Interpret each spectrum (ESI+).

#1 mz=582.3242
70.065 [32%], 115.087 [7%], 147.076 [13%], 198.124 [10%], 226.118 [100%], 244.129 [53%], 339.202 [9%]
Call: Tentative composition C26H44N7O8+. Eluted at 2.6 min.
Peak formulas, by exact mass: 70.065 = C4H8N+ | 115.087 = C5H11N2O+ | 147.076 = C5H11N2O3+ | 198.124 = C9H16N3O2+ | 226.118 = C10H16N3O3+ | 244.129 = C10H18N3O4+

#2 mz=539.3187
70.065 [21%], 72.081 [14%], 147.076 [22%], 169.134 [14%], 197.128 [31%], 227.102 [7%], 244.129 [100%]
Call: [M+H]+ of C25H42N6O7; a weak lead is CC(C)C(N)C(=O)N1CCCC1C(=O)NC(C(=O)N1CCCC1C(=O)NC(CCC(N)=O)C(=O)O)C(C)C or something close to it. Likely class: Carboxylic acids and derivatives. Eluted at 2.6 min.
Structure candidates for C25H42N6O7 [M+H]+, most likely first: CC(C)C(N)C(=O)N1CCCC1C(=O)NC(C(=O)N1CCCC1C(=O)NC(CCC(N)=O)C(=O)O)C(C)C, p=63% | something else, p=37%
Peak formulas, by exact mass: 70.065 = C4H8N+ | 72.081 = C4H10N+ | 147.076 = C5H11N2O3+ | 169.134 = C9H17N2O+ | 197.128 = C10H17N2O2+ | 227.102 = C10H15N2O4+ | 244.129 = C10H18N3O4+

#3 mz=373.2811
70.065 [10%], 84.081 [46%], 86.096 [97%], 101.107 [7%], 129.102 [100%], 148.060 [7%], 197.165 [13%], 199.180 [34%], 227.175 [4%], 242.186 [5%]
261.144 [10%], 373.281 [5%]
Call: C18H37N4O4+; most likely C18H36N4O4 as [M+H]+. No structure assigned. Likely class: Polypeptides. Eluted at 2.7 min.
Structure candidates for C18H36N4O4 [M+H]+, most likely first: Lys-Leu-Leu, CC(C)CC(NC(=O)C(CC(C)C)NC(=O)C(N)CCCCN)C(=O)O, p=8% | Lys-Leu-Ile, CCC(C)C(NC(=O)C(CC(C)C)NC(=O)C(N)CCCCN)C(=O)O, p=4% | Lys-Ile-Leu, CCC(C)C(NC(=O)C(N)CCCCN)C(=O)NC(CC(C)C)C(=O)O, p=4% | Lys-Ile-Ile, CCC(C)C(NC(=O)C(NC(=O)C(N)CCCCN)C(C)CC)C(=O)O, p=4% | something else, p=80%
Peak formulas, by exact mass: 70.065 = C4H8N+ | 84.081 = C5H10N+ | 86.096 = C5H12N+ | 101.107 = C5H13N2+ | 129.102 = C6H13N2O+ | 148.060 = C5H10NO4+ | 197.165 = C11H21N2O+ | 199.180 = C11H23N2O+ | 227.175 = C12H23N2O2+ | 242.186 = C12H24N3O2+ | 373.281 = precursor

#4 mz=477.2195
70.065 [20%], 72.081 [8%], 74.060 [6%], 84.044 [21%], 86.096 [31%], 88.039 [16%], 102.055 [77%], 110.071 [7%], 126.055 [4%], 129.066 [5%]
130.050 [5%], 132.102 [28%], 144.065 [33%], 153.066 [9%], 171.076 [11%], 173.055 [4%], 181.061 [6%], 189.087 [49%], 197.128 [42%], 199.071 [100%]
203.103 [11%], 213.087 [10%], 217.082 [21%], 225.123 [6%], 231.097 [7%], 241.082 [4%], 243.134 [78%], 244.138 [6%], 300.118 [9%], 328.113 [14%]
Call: Tentative composition C19H33N4O10+. Eluted at 2.7 min.
Peak formulas, by exact mass: 70.065 = C4H8N+ | 72.081 = C4H10N+ | 74.060 = C3H8NO+ | 84.044 = C4H6NO+ | 86.096 = C5H12N+ | 88.039 = C3H6NO2+ | 102.055 = C4H8NO2+ | 110.071 = C5H8N3+ | 126.055 = C6H8NO2+ | 129.066 = C5H9N2O2+ | 130.050 = C5H8NO3+ | 132.102 = C6H14NO2+ | 144.065 = C6H10NO3+ | 153.066 = C7H9N2O2+ | 171.076 = C7H11N2O3+ | 173.055 = C6H9N2O4+ | 181.061 = C8H9N2O3+ | 189.087 = C7H13N2O4+ | 197.128 = C10H17N2O2+ | 199.071 = C8H11N2O4+ | 203.103 = C8H15N2O4+ | 213.087 = C9H13N2O4+ | 217.082 = C8H13N2O5+ | 225.123 = C11H17N2O3+ | 231.097 = C9H15N2O5+ | 241.082 = C10H13N2O5+ | 243.134 = C11H19N2O4+ | 300.118 = C12H18N3O6+ | 328.113 = C13H18N3O7+

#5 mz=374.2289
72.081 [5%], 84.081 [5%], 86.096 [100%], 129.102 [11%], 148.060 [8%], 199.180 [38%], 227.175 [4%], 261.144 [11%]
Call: [M+H]+ of C17H31N3O6; a weak lead is Ile-Ile-Glu, CCC(C)C(N)C(=O)NC(C(=O)NC(CCC(=O)O)C(=O)O)C(C)CC or something close to it. Eluted at 2.7 min.
Structure candidates for C17H31N3O6 [M+H]+, most likely first: Ile-Ile-Glu, CCC(C)C(N)C(=O)NC(C(=O)NC(CCC(=O)O)C(=O)O)C(C)CC, p=17% | Leu-Leu-Glu, CC(C)CC(N)C(=O)NC(CC(C)C)C(=O)NC(CCC(=O)O)C(=O)O, p=10% | Ile-Leu-Glu, CCC(C)C(N)C(=O)NC(CC(C)C)C(=O)NC(CCC(=O)O)C(=O)O, p=7% | Leu-Ile-Glu, CCC(C)C(NC(=O)C(N)CC(C)C)C(=O)NC(CCC(=O)O)C(=O)O, p=5% | something else, p=61%
Peak formulas, by exact mass: 72.081 = C4H10N+ | 84.081 = C5H10N+ | 86.096 = C5H12N+ | 129.102 = C6H13N2O+ | 148.060 = C5H10NO4+ | 199.180 = C11H23N2O+ | 227.175 = C12H23N2O2+ | 261.144 = C11H21N2O5+

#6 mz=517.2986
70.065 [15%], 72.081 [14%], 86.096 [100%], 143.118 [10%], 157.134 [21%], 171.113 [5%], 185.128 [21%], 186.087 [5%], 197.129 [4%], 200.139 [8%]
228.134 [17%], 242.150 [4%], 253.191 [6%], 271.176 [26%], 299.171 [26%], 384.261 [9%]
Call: Tentative composition C22H41N6O8+. Eluted at 2.7 min.
Peak formulas, by exact mass: 70.065 = C4H8N+ | 72.081 = C4H10N+ | 86.096 = C5H12N+ | 143.118 = C7H15N2O+ | 157.134 = C8H17N2O+ | 171.113 = C8H15N2O2+ | 185.128 = C9H17N2O2+ | 186.087 = C7H12N3O3+ | 197.129 = C10H17N2O2+ | 200.139 = C9H18N3O2+ | 228.134 = C10H18N3O3+ | 242.150 = C11H20N3O3+ | 253.191 = C14H25N2O2+ | 271.176 = C12H23N4O3+ | 299.171 = C13H23N4O4+ | 384.261 = C18H34N5O4+

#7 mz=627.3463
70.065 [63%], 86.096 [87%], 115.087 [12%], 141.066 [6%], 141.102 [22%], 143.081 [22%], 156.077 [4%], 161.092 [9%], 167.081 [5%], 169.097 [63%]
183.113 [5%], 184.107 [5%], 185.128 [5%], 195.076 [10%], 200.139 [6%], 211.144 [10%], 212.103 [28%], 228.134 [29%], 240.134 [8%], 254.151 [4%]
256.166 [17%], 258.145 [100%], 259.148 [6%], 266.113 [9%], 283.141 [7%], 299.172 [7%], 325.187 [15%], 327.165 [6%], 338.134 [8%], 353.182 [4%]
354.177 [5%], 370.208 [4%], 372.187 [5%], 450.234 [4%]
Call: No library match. No confident formula. By mass alone: 169.097 C8H13N2O2+, 161.092 C6H13N2O3+, 143.081 C6H11N2O2+, 141.102 C7H13N2O+, 141.066 C6H9N2O2+, 115.087 C5H11N2O+, 86.096 C5H12N+, 70.065 C4H8N+. Eluted at 2.7 min.

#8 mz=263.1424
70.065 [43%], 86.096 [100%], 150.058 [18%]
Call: C11H23N2O3S+; most likely C11H22N2O3S as [M+H]+. No structure assigned. Likely class: Carboxylic acids and derivatives. Eluted at 2.7 min.
Structure candidates for C11H22N2O3S [M+H]+, most likely first: Leu-met, CSCCC(NC(=O)C(N)CC(C)C)C(=O)O, p=17% | H-Ile-Met-OH, CCC(C)C(N)C(=O)NC(CCSC)C(=O)O, p=7% | something else, p=76%
Peak formulas, by exact mass: 70.065 = C4H8N+ | 86.096 = C5H12N+ | 150.058 = C5H12NO2S+

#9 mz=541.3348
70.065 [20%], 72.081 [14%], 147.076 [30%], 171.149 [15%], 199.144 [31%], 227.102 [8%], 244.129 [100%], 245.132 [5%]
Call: C25H45N6O7+; most likely C25H44N6O7 as [M+H]+. No structure assigned. This scan alone may not settle the call. Eluted at 2.7 min.
Peak formulas, by exact mass: 70.065 = C4H8N+ | 72.081 = C4H10N+ | 147.076 = C5H11N2O3+ | 171.149 = C9H19N2O+ | 199.144 = C10H19N2O2+ | 227.102 = C10H15N2O4+ | 244.129 = C10H18N3O4+

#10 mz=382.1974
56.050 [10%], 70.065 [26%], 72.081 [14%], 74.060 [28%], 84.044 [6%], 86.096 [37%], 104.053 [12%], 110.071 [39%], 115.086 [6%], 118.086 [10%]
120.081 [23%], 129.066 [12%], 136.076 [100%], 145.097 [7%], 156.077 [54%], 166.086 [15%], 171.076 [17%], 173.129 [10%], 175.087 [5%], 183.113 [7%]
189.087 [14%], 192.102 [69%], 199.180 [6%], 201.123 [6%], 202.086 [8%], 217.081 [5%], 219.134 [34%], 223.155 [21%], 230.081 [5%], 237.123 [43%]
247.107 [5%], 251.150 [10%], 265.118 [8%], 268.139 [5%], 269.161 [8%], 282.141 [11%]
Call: [M+H]+ of C18H27N3O6; a weak lead is Tyr-Thr-Val, CC(C)C(NC(=O)C(NC(=O)C(N)Cc1ccc(O)cc1)C(C)O)C(=O)O or something close to it. Eluted at 2.7 min.
Structure candidates for C18H27N3O6 [M+H]+, most likely first: Tyr-Thr-Val, CC(C)C(NC(=O)C(NC(=O)C(N)Cc1ccc(O)cc1)C(C)O)C(=O)O, p=54% | something else, p=46%
Peak formulas, by exact mass: 56.050 = C3H6N+ | 70.065 = C4H8N+ | 72.081 = C4H10N+ | 74.060 = C3H8NO+ | 84.044 = C4H6NO+ | 86.096 = C5H12N+ | 110.071 = C5H8N3+ | 115.086 = C5H11N2O+ | 118.086 = C5H12NO2+ | 120.081 = C8H10N+ | 129.066 = C5H9N2O2+ | 136.076 = C8H10NO+ | 145.097 = C6H13N2O2+ | 156.077 = C6H10N3O2+ | 166.086 = C9H12NO2+ | 171.076 = C7H11N2O3+ | 173.129 = C8H17N2O2+ | 175.087 = C10H11N2O+ | 183.113 = C9H15N2O2+ | 189.087 = C7H13N2O4+ | 192.102 = C11H14NO2+ | 199.180 = C11H23N2O+ | 201.123 = C9H17N2O3+ | 202.086 = C12H12NO2+ | 217.081 = C8H13N2O5+ | 219.134 = C9H19N2O4+ | 223.155 = C10H23O5+ | 237.123 = C12H17N2O3+ | 247.107 = C13H15N2O3+ | 265.118 = C13H17N2O4+

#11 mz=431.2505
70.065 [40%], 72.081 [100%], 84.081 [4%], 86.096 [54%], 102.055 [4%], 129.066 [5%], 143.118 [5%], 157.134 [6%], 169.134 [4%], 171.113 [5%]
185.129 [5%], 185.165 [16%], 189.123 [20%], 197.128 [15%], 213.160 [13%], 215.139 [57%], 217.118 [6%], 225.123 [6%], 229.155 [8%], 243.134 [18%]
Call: [M+H]+ of C19H34N4O7; a weak lead is CCC(C)C(N)C(=O)NC(C)C(=O)NC(C(=O)NC(CCC(=O)O)C(=O)O)C(C)C or something close to it. Eluted at 2.8 min.
Peak formulas, by exact mass: 70.065 = C4H8N+ | 72.081 = C4H10N+ | 84.081 = C5H10N+ | 86.096 = C5H12N+ | 102.055 = C4H8NO2+ | 129.066 = C5H9N2O2+ | 143.118 = C7H15N2O+ | 157.134 = C8H17N2O+ | 169.134 = C9H17N2O+ | 171.113 = C8H15N2O2+ | 185.129 = C9H17N2O2+ | 185.165 = C10H21N2O+ | 189.123 = C8H17N2O3+ | 197.128 = C10H17N2O2+ | 213.160 = C11H21N2O2+ | 215.139 = C10H19N2O3+ | 217.118 = C9H17N2O4+ | 225.123 = C11H17N2O3+ | 229.155 = C11H21N2O3+ | 243.134 = C11H19N2O4+

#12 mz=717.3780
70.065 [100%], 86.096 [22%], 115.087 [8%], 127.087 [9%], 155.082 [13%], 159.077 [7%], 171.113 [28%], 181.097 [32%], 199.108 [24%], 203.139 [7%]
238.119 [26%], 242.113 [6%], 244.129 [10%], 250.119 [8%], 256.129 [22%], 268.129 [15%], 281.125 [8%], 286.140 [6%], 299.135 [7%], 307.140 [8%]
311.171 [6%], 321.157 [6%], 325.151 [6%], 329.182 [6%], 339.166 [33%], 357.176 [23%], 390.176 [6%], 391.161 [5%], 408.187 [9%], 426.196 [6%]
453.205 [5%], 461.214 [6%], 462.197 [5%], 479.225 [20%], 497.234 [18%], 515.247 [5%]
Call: Tentative composition C30H53N8O12+. Eluted at 2.8 min.
Peak formulas, by exact mass: 70.065 = C4H8N+ | 86.096 = C5H12N+ | 115.087 = C5H11N2O+ | 127.087 = C6H11N2O+ | 155.082 = C7H11N2O2+ | 159.077 = C6H11N2O3+ | 171.113 = C8H15N2O2+ | 181.097 = C9H13N2O2+ | 199.108 = C9H15N2O3+ | 203.139 = C9H19N2O3+ | 238.119 = C11H16N3O3+ | 242.113 = C10H16N3O4+ | 244.129 = C10H18N3O4+ | 250.119 = C12H16N3O3+ | 256.129 = C11H18N3O4+ | 268.129 = C12H18N3O4+ | 286.140 = C12H20N3O5+ | 311.171 = C14H23N4O4+ | 325.151 = C14H21N4O5+ | 329.182 = C14H25N4O5+ | 339.166 = C15H23N4O5+ | 390.176 = C17H28NO9+ | 426.196 = C17H32NO11+ | 453.205 = C14H29N8O9+ | 461.214 = C20H33N2O10+ | 462.197 = C20H32NO11+

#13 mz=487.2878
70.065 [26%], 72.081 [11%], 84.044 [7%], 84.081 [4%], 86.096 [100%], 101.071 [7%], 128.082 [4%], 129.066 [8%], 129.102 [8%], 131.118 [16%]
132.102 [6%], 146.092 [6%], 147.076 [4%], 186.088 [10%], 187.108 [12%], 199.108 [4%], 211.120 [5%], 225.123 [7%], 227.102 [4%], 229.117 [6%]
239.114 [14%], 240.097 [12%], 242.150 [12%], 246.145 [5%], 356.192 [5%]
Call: C21H39N6O7+; most likely C21H38N6O7 as [M+H]+. No structure assigned. Likely class: Polypeptides. Eluted at 2.8 min.
Peak formulas, by exact mass: 70.065 = C4H8N+ | 72.081 = C4H10N+ | 84.044 = C4H6NO+ | 84.081 = C5H10N+ | 86.096 = C5H12N+ | 101.071 = C4H9N2O+ | 128.082 = C5H10N3O+ | 129.066 = C5H9N2O2+ | 129.102 = C6H13N2O+ | 131.118 = C6H15N2O+ | 132.102 = C6H14NO2+ | 146.092 = C5H12N3O2+ | 147.076 = C5H11N2O3+ | 186.088 = C7H12N3O3+ | 187.108 = C8H15N2O3+ | 199.108 = C9H15N2O3+ | 225.123 = C11H17N2O3+ | 229.117 = C10H17N2O4+ | 239.114 = C10H15N4O3+ | 240.097 = C10H14N3O4+ | 242.150 = C11H20N3O3+ | 246.145 = C10H20N3O4+ | 356.192 = C15H26N5O5+

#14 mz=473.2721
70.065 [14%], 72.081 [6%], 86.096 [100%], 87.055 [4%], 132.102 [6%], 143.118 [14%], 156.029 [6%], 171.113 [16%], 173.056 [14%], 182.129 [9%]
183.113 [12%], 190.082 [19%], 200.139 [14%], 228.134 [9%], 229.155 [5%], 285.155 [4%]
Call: Tentative composition C20H37N6O7+. Eluted at 2.8 min.
Peak formulas, by exact mass: 70.065 = C4H8N+ | 72.081 = C4H10N+ | 86.096 = C5H12N+ | 87.055 = C3H7N2O+ | 132.102 = C6H14NO2+ | 143.118 = C7H15N2O+ | 156.029 = C6H6NO4+ | 171.113 = C8H15N2O2+ | 173.056 = C6H9N2O4+ | 182.129 = C9H16N3O+ | 183.113 = C9H15N2O2+ | 190.082 = C6H12N3O4+ | 200.139 = C9H18N3O2+ | 228.134 = C10H18N3O3+ | 229.155 = C11H21N2O3+ | 285.155 = C12H21N4O4+

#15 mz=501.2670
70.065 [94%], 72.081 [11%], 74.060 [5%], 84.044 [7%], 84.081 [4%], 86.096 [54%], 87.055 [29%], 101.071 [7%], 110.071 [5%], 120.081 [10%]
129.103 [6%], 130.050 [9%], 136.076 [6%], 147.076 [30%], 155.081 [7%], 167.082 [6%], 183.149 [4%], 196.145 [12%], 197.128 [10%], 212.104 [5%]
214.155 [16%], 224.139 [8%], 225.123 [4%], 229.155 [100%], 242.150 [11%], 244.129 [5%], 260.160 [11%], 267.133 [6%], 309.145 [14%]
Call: Tentative composition C21H37N6O8+. Eluted at 2.8 min.
Peak formulas, by exact mass: 70.065 = C4H8N+ | 72.081 = C4H10N+ | 74.060 = C3H8NO+ | 84.044 = C4H6NO+ | 84.081 = C5H10N+ | 86.096 = C5H12N+ | 87.055 = C3H7N2O+ | 101.071 = C4H9N2O+ | 110.071 = C5H8N3+ | 120.081 = C8H10N+ | 129.103 = C6H13N2O+ | 130.050 = C5H8NO3+ | 136.076 = C8H10NO+ | 147.076 = C5H11N2O3+ | 155.081 = C7H11N2O2+ | 167.082 = C8H11N2O2+ | 183.149 = C10H19N2O+ | 196.145 = C10H18N3O+ | 197.128 = C10H17N2O2+ | 212.104 = C9H14N3O3+ | 214.155 = C10H20N3O2+ | 224.139 = C11H18N3O2+ | 225.123 = C11H17N2O3+ | 229.155 = C11H21N2O3+ | 242.150 = C11H20N3O3+ | 244.129 = C10H18N3O4+ | 260.160 = C11H22N3O4+ | 267.133 = C13H19N2O4+ | 309.145 = C15H21N2O5+

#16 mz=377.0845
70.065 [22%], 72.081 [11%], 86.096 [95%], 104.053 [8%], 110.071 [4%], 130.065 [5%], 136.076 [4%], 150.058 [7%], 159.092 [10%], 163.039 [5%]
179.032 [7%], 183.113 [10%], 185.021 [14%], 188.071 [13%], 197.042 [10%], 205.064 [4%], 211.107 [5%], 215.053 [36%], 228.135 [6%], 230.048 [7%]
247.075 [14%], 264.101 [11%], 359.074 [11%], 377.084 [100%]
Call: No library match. No confident formula. Precursor loses H2O to 359.074. By mass alone: 159.092 C10H11N2+, 130.065 C9H8N+, 86.096 C5H12N+, 72.081 C4H10N+, 70.065 C4H8N+. Eluted at 2.8 min.

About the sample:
Organism listed for the study: Mammalia
Acquired on: Q Exactive
Method: LC-MS/MS, Q Exactive, DDA
Extract: 50% methanol
Material: in vitro digested food
Study: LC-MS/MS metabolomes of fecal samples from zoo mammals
